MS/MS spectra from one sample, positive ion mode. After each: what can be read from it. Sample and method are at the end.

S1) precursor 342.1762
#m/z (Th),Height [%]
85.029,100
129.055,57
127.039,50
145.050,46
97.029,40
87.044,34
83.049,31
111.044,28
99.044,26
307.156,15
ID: Likely formula C13H24O9 ([M+NH4]+, ion C13H28NO9+). Observed at 0.9 min.
Peak assignments: 83.049 C5H7O+; 85.029 C4H5O2+; 87.044 C4H7O2+; 97.029 C5H5O2+; 99.044 C5H7O2+; 111.044 C6H7O2+; 127.039 C6H7O3+; 129.055 C6H9O3+; 145.050 C6H9O4+

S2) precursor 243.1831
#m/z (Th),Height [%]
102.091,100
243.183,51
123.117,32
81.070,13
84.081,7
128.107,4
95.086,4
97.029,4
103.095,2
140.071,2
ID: Low-mass fragments fit 123.117 C9H15+, 102.091 C5H12NO+, 84.081 C5H10N+, 81.070 C6H9+. Observed at 0.8 min.

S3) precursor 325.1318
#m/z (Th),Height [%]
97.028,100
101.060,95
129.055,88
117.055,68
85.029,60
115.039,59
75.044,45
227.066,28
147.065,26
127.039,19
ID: Low-mass fragments fit 147.065 C6H11O4+, 129.055 C6H9O3+, 127.039 C6H7O3+, 117.055 C5H9O3+, 115.039 C5H7O3+, 101.060 C5H9O2+, 97.028 C5H5O2+, 85.029 C4H5O2+, 75.044 C3H7O2+. Tentative formulas, best first: C13H25O7S+ (score 0.24, explains 77%). Observed at 0.9 min.

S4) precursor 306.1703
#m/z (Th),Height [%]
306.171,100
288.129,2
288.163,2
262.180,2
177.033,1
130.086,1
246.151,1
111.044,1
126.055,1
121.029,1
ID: Best ion formula, uncertain: C17H24NO4+. Observed at 0.9 min.
Peak assignments: 111.044 C6H7O2+; 121.029 C7H5O2+; 126.055 C6H8NO2+; 130.086 C6H12NO2+; 262.180 C16H24NO2+ (loss of CO2); 306.171 precursor
Structure candidates for C17H23NO4 [M+H]+, most likely first: Cc1cc(C)c2c(c1)C(O)C(N1CCCC(C(=O)O)C1)CO2 0.05; Cc1cc2c(cc1C)C(O)C(N1CCCC(C(=O)O)C1)CO2 0.04; Cc1cc2c(cc1C)C(O)C(N1CCC(C(=O)O)CC1)CO2 0.03; something else 0.88

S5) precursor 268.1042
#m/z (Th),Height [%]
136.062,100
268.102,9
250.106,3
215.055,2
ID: [M+H]+ of C10H13N5O4, probably Adenosine, Nc1ncnc2c1ncn2C1OC(CO)C(O)C1O. Observed at 0.9 min.
Peak assignments: 136.062 C5H6N5+ protonated adenine; 268.102 precursor
Structure candidates for C10H13N5O4 [M+H]+, most likely first: Adenosine, Nc1ncnc2c1ncn2C1OC(CO)C(O)C1O 0.81; something else 0.19

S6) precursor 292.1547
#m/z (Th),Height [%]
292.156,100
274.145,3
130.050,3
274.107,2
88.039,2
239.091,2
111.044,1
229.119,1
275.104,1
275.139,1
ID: Composition C16H22NO4+; not identified further. Observed at 0.8 min.
Peak assignments: 88.039 C3H6NO2+; 111.044 C6H7O2+; 130.050 C5H8NO3+; 292.156 precursor

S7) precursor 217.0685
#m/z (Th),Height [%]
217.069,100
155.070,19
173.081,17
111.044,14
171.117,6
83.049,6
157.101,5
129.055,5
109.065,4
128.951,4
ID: Likely formula C7H14O6 ([M+Na]+, ion C7H14NaO6+). Observed at 0.9 min.

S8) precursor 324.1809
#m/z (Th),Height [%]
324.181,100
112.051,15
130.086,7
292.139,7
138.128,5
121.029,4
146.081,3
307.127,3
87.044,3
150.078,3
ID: Best ion formula, uncertain: C17H26NO5+. This scan alone may not settle the call. Observed at 0.8 min.
Peak assignments: 87.044 C4H7O2+; 121.029 C7H5O2+; 324.181 precursor

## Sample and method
Source given for the study: environmental samples
Acquired on: Q Exactive
Study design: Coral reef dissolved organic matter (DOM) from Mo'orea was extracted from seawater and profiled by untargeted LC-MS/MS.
Material: seawater DOM (PPL extract)
Setting: coral reef, Mo'orea
Method: Q Exactive LC-MS/MS, PPL extract
Dataset: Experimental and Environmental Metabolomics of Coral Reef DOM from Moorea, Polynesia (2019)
